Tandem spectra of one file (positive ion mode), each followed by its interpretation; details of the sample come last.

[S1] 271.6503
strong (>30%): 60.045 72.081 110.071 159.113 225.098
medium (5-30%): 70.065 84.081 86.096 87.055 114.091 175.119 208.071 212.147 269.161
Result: Low-mass fragments fit 70.065 C4H8N+, 60.045 C2H6NO+. No formula scored well. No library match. Elutes at 0.9 min.

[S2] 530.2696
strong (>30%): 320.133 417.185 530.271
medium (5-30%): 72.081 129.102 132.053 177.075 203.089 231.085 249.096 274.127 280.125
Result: Tentative composition C23H37N7NaO6+. Elutes at 1.0 min.
Chance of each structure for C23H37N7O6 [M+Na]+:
0.12 CCC(C)C(N)C(=O)N1CCCC1C(=O)NC(C)C(=O)NC(Cc1cnc[nH]1)C(=O)NC(C)C(=O)O (in silico)
0.88 something else

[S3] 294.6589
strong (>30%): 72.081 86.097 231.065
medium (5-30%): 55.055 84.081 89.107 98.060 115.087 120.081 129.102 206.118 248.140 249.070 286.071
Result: Low-mass fragments fit 89.107 C4H13N2+, 86.097 C5H12N+, 84.081 C5H10N+, 72.081 C4H10N+, 55.055 C4H7+. No formula scored well. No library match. Elutes at 1.0 min.

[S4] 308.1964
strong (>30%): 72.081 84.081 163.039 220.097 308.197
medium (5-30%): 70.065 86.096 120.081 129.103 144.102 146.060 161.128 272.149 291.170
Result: Neutral losses: NH3 to 291.170. [M+H]+ of C16H25N3O3; a weak lead is N-caffeoylspermidine, NCCCCNCCCNC(=O)C=Cc1ccc(O)c(O)c1 or something close to it. Elutes at 1.0 min.
Chance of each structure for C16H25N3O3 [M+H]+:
0.31 N-caffeoylspermidine, NCCCCNCCCNC(=O)C=Cc1ccc(O)c(O)c1
0.04 NCCCNCCCCNC(=O)C=Cc1ccc(O)c(O)c1 (in silico)
0.65 something else

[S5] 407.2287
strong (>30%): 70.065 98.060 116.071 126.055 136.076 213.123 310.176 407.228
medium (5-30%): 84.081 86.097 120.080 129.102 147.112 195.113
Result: Likely formula C20H30N4O5 ([M+H]+, ion C20H31N4O5+). Elutes at 1.0 min.
Chance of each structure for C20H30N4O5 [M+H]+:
0.22 O=C(O)C1CCCN1C(=O)C1CCCN1C(=O)C1CCCN1C(=O)C1CCCN1 (in silico)
0.78 something else

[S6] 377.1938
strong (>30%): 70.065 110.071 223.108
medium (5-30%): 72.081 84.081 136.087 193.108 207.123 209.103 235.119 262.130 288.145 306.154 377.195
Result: Low-mass fragments fit 136.087 C7H10N3+, 110.071 C5H8N3+, 84.081 C5H10N+, 72.081 C4H10N+, 70.065 C4H8N+. No formula scored well. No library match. Elutes at 1.0 min.

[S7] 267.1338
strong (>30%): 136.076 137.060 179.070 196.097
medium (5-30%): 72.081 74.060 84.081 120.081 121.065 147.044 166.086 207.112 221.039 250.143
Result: Neutral losses: C2H4O2 to 207.112. [M+H]+ of C13H18N2O4; a weak lead is COC(=O)C(Cc1ccc(O)cc1)NC(=O)C(C)N or something close to it. Elutes at 1.1 min.
Chance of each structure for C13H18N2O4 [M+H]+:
0.40 COC(=O)C(Cc1ccc(O)cc1)NC(=O)C(C)N
0.60 something else

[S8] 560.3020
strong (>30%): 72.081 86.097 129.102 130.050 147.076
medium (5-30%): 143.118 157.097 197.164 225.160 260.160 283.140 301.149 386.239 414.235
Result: Low-mass fragments fit 157.097 C7H13N2O2+, 147.076 C5H11N2O3+, 143.118 C7H15N2O+, 130.050 C5H8NO3+, 129.102 C6H13N2O+, 86.097 C5H12N+, 72.081 C4H10N+. No formula scored well. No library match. Elutes at 1.1 min.

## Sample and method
Source given for the study: environmental samples
Acquired on: Q Exactive
Preparation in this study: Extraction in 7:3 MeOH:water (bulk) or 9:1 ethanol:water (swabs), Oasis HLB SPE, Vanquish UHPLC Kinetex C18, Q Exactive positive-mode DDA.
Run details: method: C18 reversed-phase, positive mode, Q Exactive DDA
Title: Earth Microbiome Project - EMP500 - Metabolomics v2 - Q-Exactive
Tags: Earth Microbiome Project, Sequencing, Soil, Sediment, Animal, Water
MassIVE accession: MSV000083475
